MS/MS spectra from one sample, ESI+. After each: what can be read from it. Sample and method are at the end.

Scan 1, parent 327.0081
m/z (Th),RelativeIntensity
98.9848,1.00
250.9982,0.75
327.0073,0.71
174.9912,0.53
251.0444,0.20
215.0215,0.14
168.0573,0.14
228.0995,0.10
Likely formula C9H18Cl3O4P ([M+H]+, ion C9H19Cl3O4P+). RT = 0.1 min

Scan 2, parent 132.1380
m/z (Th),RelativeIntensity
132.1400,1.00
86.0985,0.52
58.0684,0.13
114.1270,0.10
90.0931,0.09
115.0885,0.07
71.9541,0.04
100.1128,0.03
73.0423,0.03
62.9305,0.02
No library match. No formula scored well. Fragments with one fitting formula: 114.1270 C7H16N+, 100.1128 C6H14N+. RT = 0.1 min

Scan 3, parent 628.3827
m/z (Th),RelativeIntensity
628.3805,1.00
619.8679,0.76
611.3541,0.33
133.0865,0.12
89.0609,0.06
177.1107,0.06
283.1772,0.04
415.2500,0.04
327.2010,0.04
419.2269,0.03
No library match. No formula scored well. Fragments with one fitting formula: 133.0865 C6H13O3+, 89.0609 C4H9O2+. Often a marker: 133.0865 (polyethylene glycol unit); isomers are possible. RT = 0.3 min

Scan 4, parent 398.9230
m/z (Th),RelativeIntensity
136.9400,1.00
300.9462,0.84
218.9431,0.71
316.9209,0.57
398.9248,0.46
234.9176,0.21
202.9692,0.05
Likely inorganic or metal-containing ion. (p = 0.80). RT = 0.4 min

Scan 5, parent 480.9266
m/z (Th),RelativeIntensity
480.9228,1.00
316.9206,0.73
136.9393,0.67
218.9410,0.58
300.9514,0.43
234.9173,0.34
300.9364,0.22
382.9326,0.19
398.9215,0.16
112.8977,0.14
Likely inorganic or metal-containing ion. (p = 0.80). RT = 0.4 min

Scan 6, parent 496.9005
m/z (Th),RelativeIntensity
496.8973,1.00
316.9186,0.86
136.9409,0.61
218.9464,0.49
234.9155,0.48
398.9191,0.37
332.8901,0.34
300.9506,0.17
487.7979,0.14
Likely inorganic or metal-containing ion. (p = 0.80). RT = 0.4 min

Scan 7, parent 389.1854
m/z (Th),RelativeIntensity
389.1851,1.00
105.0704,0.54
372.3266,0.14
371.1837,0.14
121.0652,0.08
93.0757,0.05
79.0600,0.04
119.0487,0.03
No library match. Ranked ion formulas (unconfirmed): C22H30O4P+, score 0.16. Fragments with one fitting formula: 105.0704 C8H9+. RT = 0.6 min

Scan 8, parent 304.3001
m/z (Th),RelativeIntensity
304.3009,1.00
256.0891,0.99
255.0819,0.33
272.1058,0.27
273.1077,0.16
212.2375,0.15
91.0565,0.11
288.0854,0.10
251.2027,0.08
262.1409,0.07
Ion formula probably C21H38N+. This spectrum alone may not be enough to confirm it. RT = 0.8 min

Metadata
Species: Homo sapiens
Material: white adipose tissue
Method: positive ion mode
Treatment: vehicle control (untreated)
Dataset: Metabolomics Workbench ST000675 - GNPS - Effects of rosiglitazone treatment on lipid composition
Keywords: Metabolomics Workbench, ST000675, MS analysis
